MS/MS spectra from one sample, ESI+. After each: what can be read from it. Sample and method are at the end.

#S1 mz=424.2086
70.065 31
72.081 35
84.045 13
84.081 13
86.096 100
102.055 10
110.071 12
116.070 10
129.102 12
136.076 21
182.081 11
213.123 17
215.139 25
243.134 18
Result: Tentatively Glu-Leu-Tyr, CC(C)CC(NC(=O)C(N)CCC(=O)O)C(=O)NC(Cc1ccc(O)cc1)C(=O)O or a related isomer (C20H29N3O7, [M+H]+). Class: Polypeptides. It comes off at 1.8 min.
Chance of each structure for C20H29N3O7 [M+H]+: Glu-Leu-Tyr, CC(C)CC(NC(=O)C(N)CCC(=O)O)C(=O)NC(Cc1ccc(O)cc1)C(=O)O: 0.07; Leu-Glu-Tyr, CC(C)CC(N)C(=O)NC(CCC(=O)O)C(=O)NC(Cc1ccc(O)cc1)C(=O)O: 0.05; Glu-Ile-Tyr, CCC(C)C(NC(=O)C(N)CCC(=O)O)C(=O)NC(Cc1ccc(O)cc1)C(=O)O: 0.04; Ile-Glu-Tyr, CCC(C)C(N)C(=O)NC(CCC(=O)O)C(=O)NC(Cc1ccc(O)cc1)C(=O)O: 0.03; not listed: 0.81
Peak assignments: 243.134: C11H19N2O4+; 215.139: C10H19N2O3+; 213.123: C10H17N2O3+; 182.081: C9H12NO3+; 136.076: C8H10NO+; 129.102: C6H13N2O+; 116.070: C5H10NO2+; 110.071: C5H8N3+; 102.055: C4H8NO2+; 86.096: C5H12N+; 84.081: C5H10N+; 84.045: C4H6NO+; 72.081: C4H10N+; 70.065: C4H8N+

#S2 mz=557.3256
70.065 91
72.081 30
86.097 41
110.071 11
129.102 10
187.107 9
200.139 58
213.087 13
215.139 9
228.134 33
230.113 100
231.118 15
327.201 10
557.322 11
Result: Likely formula C25H44N6O8 ([M+H]+, ion C25H45N6O8+). A better scan would help confirm this. It comes off at 1.8 min.
Peak assignments: 230.113: C9H16N3O4+; 228.134: C10H18N3O3+; 215.139: C10H19N2O3+; 213.087: C9H13N2O4+; 200.139: C9H18N3O2+; 187.107: C8H15N2O3+; 129.102: C6H13N2O+; 110.071: C5H8N3+; 86.097: C5H12N+; 72.081: C4H10N+; 70.065: C4H8N+

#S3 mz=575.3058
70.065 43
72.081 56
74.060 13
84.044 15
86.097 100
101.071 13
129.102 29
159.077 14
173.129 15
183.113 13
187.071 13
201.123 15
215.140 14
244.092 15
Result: Likely formula C24H42N6O10 ([M+H]+, ion C24H43N6O10+). A better scan would help confirm this. It comes off at 1.8 min.
Peak assignments: 244.092: C9H14N3O5+; 215.140: C10H19N2O3+; 201.123: C9H17N2O3+; 187.071: C7H11N2O4+; 183.113: C9H15N2O2+; 173.129: C8H17N2O2+; 159.077: C6H11N2O3+; 129.102: C6H13N2O+; 101.071: C4H9N2O+; 86.097: C5H12N+; 84.044: C4H6NO+; 74.060: C3H8NO+; 72.081: C4H10N+; 70.065: C4H8N+

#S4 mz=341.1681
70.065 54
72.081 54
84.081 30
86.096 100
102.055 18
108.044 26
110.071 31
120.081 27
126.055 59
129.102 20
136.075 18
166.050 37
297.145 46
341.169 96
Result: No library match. Formula: undetermined. Low-mass fragments fit 110.071 C5H8N3+, 102.055 C4H8NO2+, 86.096 C5H12N+, 84.081 C5H10N+, 72.081 C4H10N+, 70.065 C4H8N+. Commonly read as 110.071 (histidine immonium), 86.096 (leucine or isoleucine immonium), 84.081 (lysine or pipecolate immonium), though other structures fit. It comes off at 1.8 min.

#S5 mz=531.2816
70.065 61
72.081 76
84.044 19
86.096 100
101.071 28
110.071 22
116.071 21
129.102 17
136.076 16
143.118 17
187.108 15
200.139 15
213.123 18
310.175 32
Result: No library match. Tentative formulas, best first: C27H39N4O7+ (100% of fragment height). Low-mass fragments fit 136.076 C8H10NO+, 116.071 C5H10NO2+, 101.071 C4H9N2O+, 86.096 C5H12N+, 84.044 C4H6NO+, 72.081 C4H10N+, 70.065 C4H8N+. Commonly read as 136.076 (tyrosine immonium), 86.096 (leucine or isoleucine immonium), 84.044 (glutamate or glutamine fragment), though other structures fit. It comes off at 1.8 min.

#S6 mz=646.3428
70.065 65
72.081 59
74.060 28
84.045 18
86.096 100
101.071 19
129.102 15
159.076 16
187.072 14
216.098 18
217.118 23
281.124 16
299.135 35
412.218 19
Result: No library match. Formula: undetermined. Low-mass fragments fit 159.076 C6H11N2O3+, 101.071 C4H9N2O+, 86.096 C5H12N+, 84.045 C4H6NO+, 74.060 C3H8NO+, 72.081 C4H10N+, 70.065 C4H8N+. Commonly read as 86.096 (leucine or isoleucine immonium), 84.045 (glutamate or glutamine fragment), 70.065 (proline immonium), though other structures fit. It comes off at 1.8 min.

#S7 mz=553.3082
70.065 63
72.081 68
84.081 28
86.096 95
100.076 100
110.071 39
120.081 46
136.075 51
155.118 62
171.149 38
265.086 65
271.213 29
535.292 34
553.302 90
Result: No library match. Formula: undetermined. Low-mass fragments fit 110.071 C5H8N3+, 86.096 C5H12N+, 84.081 C5H10N+, 72.081 C4H10N+, 70.065 C4H8N+. Commonly read as 110.071 (histidine immonium), 86.096 (leucine or isoleucine immonium), 84.081 (lysine or pipecolate immonium), though other structures fit. It comes off at 1.9 min.

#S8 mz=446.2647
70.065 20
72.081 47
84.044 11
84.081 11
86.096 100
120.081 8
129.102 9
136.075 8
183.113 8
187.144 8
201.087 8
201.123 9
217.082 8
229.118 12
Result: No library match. Tentative formulas, best first: C24H36N3O5+ (100% of fragment height). Low-mass fragments fit 86.096 C5H12N+, 84.081 C5H10N+, 84.044 C4H6NO+, 72.081 C4H10N+, 70.065 C4H8N+. Commonly read as 86.096 (leucine or isoleucine immonium), 70.065 (proline immonium), though other structures fit. It comes off at 1.9 min.

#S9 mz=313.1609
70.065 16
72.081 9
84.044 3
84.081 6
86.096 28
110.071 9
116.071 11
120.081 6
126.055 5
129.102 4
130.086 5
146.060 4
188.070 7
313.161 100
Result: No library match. Formula: undetermined. Low-mass fragments fit 116.071 C5H10NO2+, 110.071 C5H8N3+, 86.096 C5H12N+, 84.081 C5H10N+, 84.044 C4H6NO+, 72.081 C4H10N+, 70.065 C4H8N+. Commonly read as 110.071 (histidine immonium), 86.096 (leucine or isoleucine immonium), 84.081 (lysine or pipecolate immonium), though other structures fit. It comes off at 1.9 min.

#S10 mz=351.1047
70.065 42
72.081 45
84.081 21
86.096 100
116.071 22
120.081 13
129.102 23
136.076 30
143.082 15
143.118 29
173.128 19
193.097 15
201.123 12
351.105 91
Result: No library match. Tentative formulas, best first: C12H19N2O10+ (93% of fragment height). Low-mass fragments fit 143.082 C6H11N2O2+, 116.071 C5H10NO2+, 86.096 C5H12N+, 84.081 C5H10N+, 72.081 C4H10N+, 70.065 C4H8N+. Commonly read as 86.096 (leucine or isoleucine immonium), 84.081 (lysine or pipecolate immonium), 70.065 (proline immonium), though other structures fit. It comes off at 1.9 min.

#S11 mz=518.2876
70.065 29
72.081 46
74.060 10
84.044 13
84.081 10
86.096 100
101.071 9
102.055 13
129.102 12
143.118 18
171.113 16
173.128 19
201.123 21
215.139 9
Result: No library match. Formula: undetermined. Low-mass fragments fit 102.055 C4H8NO2+, 101.071 C4H9N2O+, 86.096 C5H12N+, 84.081 C5H10N+, 84.044 C4H6NO+, 74.060 C3H8NO+, 72.081 C4H10N+, 70.065 C4H8N+. Commonly read as 86.096 (leucine or isoleucine immonium), 70.065 (proline immonium), though other structures fit. It comes off at 1.9 min.

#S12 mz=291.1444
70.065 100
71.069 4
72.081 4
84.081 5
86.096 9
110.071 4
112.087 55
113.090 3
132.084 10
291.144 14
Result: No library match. Tentative formulas, best first: C14H19N4O3+ (82% of fragment height). If right, neutral C14H18N4O3, [M+H]+. Under C14H19N4O3+: fragments: 112.087 C5H10N3+, 86.096 C5H12N+, 84.081 C5H10N+, 72.081 C4H10N+, 70.065 C4H8N+. It comes off at 1.9 min.

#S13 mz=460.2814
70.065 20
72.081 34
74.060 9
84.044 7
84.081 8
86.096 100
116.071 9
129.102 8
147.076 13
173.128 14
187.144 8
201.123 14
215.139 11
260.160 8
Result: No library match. Tentative formulas, best first: C25H38N3O5+ (96% of fragment height). Low-mass fragments fit 147.076 C5H11N2O3+, 116.071 C5H10NO2+, 86.096 C5H12N+, 84.081 C5H10N+, 84.044 C4H6NO+, 74.060 C3H8NO+, 72.081 C4H10N+, 70.065 C4H8N+. Commonly read as 86.096 (leucine or isoleucine immonium), 70.065 (proline immonium), though other structures fit. It comes off at 1.9 min.

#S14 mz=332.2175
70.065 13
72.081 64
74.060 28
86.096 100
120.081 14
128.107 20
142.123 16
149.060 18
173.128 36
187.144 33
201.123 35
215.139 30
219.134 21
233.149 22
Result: Likely formula C15H29N3O5 ([M+H]+, ion C15H30N3O5+). Class: Polypeptides. It comes off at 1.9 min.
Chance of each structure for C15H29N3O5 [M+H]+: Leu-Thr-Val, CC(C)CC(N)C(=O)NC(C(=O)NC(C(=O)O)C(C)C)C(C)O: 0.07; Val-Thr-Leu, CC(C)CC(NC(=O)C(NC(=O)C(N)C(C)C)C(C)O)C(=O)O: 0.07; not listed: 0.86
Peak assignments: 233.149: C10H21N2O4+ (C5H9NO lost); 219.134: C9H19N2O4+; 215.139: C10H19N2O3+; 201.123: C9H17N2O3+; 187.144: C9H19N2O2+; 173.128: C8H17N2O2+; 149.060: C9H9O2+; 142.123: C8H16NO+; 128.107: C7H14NO+; 86.096: C5H12N+; 74.060: C3H8NO+; 72.081: C4H10N+; 70.065: C4H8N+

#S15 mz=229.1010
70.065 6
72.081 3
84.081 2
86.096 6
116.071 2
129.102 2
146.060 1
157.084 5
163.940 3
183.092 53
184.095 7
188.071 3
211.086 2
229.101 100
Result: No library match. Formula: undetermined. Low-mass fragments fit 86.096 C5H12N+, 72.081 C4H10N+, 70.065 C4H8N+. It comes off at 1.9 min.

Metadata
Organism or sample type: Mus musculus
Acquired on: Q Exactive
Study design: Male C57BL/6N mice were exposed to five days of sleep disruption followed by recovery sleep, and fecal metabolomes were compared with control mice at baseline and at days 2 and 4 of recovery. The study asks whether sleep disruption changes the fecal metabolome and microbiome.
Method: C18 UHPLC, Q Exactive, positive mode
Strain: C57BL/6N
Material: feces
Data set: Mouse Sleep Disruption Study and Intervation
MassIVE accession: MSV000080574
